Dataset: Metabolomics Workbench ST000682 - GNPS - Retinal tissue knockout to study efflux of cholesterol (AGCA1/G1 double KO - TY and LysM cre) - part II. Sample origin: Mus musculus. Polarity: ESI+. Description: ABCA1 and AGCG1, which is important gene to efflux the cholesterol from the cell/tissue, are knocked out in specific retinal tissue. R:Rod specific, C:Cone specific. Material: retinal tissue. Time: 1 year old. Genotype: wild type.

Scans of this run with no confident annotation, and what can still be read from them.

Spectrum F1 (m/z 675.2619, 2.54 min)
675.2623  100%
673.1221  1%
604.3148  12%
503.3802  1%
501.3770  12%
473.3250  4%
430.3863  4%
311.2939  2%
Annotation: Tentative composition C33H50KO8P2+. This ion alone may not settle the call.

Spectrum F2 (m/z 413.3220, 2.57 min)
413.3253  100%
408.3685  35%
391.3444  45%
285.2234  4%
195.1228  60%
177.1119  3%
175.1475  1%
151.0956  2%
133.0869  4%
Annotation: Ion formula C22H46NaO5+; adduct and structure open. This ion alone may not settle the call.

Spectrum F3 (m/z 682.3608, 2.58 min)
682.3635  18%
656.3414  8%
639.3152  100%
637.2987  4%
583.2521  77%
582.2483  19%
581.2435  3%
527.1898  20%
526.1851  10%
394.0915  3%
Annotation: Formula candidates: C38H52NO10+ (score 0.14, explains 89%).

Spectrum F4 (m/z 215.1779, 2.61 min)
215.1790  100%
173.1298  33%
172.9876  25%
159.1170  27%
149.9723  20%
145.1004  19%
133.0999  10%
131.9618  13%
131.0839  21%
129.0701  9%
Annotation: Tentative composition C16H23+. The call may need more than this one scan.

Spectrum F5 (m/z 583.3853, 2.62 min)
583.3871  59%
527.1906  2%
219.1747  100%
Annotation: Tentative composition C33H51N4O5+.
Candidates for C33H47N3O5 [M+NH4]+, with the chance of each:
- CC(C)(C)c1cc(Cn2c(=O)[nH]c(=O)n(Cc3cc(C(C)(C)C)c(O)c(C(C)(C)C)c3)c2=O)cc(C(C)(C)C)c1O, p=0.46
- other, p=0.54
Fragment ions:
- 583.3871 C33H51N4O5+ (precursor)
- 219.1747 C15H23O+

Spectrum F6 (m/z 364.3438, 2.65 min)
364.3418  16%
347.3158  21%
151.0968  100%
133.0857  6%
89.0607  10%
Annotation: Likely 2-[2-(2-tetradecoxyethoxy)ethoxy]ethanol, CCCCCCCCCCCCCCOCCOCCOCCO or a close isomer (C20H42O4, [M+NH4]+). Likely class: Organooxygen compounds.
Candidates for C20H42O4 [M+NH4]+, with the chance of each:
- 2-[2-(2-tetradecoxyethoxy)ethoxy]ethanol, CCCCCCCCCCCCCCOCCOCCOCCO, p=0.72
- other, p=0.28
Fragment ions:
- 364.3418 C20H46NO4+ (precursor)
- 347.3158 C20H43O4+
- 151.0968 C6H15O4+

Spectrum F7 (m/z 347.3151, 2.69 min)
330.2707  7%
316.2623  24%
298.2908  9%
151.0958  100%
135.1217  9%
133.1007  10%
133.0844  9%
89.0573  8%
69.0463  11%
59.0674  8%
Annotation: Likely formula C20H42O4 ([M+H]+, ion C20H43O4+).
Candidates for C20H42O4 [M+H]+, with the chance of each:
- 2-[2-(2-tetradecoxyethoxy)ethoxy]ethanol, CCCCCCCCCCCCCCOCCOCCOCCO, p=0.39
- 2-[2-(2-tetradecan-2-yloxyethoxy)ethoxy]ethanol, CCCCCCCCCCCCC(C)OCCOCCOCCO, p=0.06
- 2-[2-(2-tetradecan-7-yloxyethoxy)ethoxy]ethanol, CCCCCCCC(CCCCCC)OCCOCCOCCO, p=0.04
- 2-[2-(2-tetradecan-5-yloxyethoxy)ethoxy]ethanol, CCCCCCCCCC(CCCC)OCCOCCOCCO, p=0.03
- other, p=0.48
Fragment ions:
- 151.0958 C6H15O4+
- 133.1007 C10H13+

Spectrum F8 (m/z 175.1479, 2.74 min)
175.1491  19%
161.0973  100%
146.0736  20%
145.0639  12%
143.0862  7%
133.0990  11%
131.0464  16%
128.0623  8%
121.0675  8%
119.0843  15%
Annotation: Tentative composition C13H19+. A better scan would help confirm this. Much of the strong signal is not assigned to this ion.

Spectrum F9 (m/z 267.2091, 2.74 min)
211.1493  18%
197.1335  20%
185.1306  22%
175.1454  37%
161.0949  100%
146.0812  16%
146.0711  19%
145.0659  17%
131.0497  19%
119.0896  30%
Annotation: No confident match or formula.

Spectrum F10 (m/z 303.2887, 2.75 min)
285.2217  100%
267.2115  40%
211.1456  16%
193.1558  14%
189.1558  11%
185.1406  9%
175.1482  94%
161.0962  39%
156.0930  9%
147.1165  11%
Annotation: No confident match or formula.

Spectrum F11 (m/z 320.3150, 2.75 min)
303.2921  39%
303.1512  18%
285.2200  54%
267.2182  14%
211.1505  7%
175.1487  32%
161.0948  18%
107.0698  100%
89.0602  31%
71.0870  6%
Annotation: Low-mass fragments fit 107.0698 C4H11O3+, 89.0602 C4H9O2+. Commonly read as 89.0602 (polyethylene glycol unit), though other structures fit.

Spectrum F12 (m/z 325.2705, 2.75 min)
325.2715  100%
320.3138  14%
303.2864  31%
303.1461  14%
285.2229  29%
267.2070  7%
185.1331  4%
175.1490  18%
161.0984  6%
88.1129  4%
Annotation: Tentative composition C18H38NaO3+. This ion alone may not settle the call.

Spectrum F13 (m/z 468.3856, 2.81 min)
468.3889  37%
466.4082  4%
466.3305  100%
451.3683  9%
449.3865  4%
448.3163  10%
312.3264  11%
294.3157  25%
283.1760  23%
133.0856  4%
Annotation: Tentative composition C24H54NO7+. A better scan would help confirm this.

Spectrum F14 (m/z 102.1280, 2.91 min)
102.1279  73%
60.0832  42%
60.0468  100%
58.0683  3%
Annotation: Tentative composition C6H16N+. Much of the strong signal is not assigned to this ion.

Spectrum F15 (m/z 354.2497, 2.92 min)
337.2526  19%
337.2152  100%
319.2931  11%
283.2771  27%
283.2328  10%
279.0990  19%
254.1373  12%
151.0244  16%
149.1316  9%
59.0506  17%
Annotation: Low-mass fragments fit 59.0506 C3H7O+.
